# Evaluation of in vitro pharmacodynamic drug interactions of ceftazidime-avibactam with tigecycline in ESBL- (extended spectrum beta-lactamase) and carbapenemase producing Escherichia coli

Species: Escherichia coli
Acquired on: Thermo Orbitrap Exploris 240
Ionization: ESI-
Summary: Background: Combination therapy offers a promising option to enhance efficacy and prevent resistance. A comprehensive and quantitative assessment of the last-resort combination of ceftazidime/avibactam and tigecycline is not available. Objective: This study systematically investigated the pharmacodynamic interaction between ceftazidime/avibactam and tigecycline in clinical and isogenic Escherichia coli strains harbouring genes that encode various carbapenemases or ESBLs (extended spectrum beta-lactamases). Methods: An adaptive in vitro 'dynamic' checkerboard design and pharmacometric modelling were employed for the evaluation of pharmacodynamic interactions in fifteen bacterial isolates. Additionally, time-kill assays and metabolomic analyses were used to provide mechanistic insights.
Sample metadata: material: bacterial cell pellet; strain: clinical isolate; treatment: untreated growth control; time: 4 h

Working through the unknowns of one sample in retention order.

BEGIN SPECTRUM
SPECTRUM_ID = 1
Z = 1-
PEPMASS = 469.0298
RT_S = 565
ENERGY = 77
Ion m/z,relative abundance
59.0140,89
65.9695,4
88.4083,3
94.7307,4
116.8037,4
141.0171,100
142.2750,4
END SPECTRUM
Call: Reads as salt cluster ion (C12H18O12Na5-).

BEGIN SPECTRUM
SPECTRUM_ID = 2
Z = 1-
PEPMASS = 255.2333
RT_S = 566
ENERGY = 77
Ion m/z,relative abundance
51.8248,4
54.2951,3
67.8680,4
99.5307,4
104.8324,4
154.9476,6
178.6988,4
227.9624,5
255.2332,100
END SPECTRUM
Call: The ion is C16H31O2-. This scan alone may not settle the call.

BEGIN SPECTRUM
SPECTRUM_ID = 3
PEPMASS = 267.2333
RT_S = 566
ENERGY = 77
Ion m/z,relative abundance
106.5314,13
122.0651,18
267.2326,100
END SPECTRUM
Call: Tentative composition C17H31O2-. This scan alone may not settle the call.

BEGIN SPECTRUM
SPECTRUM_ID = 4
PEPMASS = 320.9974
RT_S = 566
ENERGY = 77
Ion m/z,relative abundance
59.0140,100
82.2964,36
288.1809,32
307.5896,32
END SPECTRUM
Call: Reads as salt cluster ion (C8H12O8Na2K-). This scan alone may not settle the call.

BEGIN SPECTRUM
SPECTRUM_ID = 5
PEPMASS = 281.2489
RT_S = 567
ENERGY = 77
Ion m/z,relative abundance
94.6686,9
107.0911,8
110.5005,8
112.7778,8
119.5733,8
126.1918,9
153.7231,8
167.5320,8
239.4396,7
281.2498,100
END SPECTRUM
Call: The ion is C18H33O2-. This scan alone may not settle the call.

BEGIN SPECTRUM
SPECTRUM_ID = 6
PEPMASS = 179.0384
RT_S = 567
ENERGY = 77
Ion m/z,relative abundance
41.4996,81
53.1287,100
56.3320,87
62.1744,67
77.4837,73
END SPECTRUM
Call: Tentative composition C6H11O4S-. This scan alone may not settle the call. Much of the strong signal is not assigned to this ion.

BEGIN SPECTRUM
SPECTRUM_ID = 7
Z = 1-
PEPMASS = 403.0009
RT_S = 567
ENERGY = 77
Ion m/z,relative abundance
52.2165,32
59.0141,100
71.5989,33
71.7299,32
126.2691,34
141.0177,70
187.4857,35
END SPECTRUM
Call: Reads as salt cluster ion (C8H15O12PNa3-).

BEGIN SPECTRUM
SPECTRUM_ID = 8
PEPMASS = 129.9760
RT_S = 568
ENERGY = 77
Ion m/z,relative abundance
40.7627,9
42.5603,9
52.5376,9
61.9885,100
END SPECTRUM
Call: Reads as salt cluster ion (CHNO5Na-). This scan alone may not settle the call.
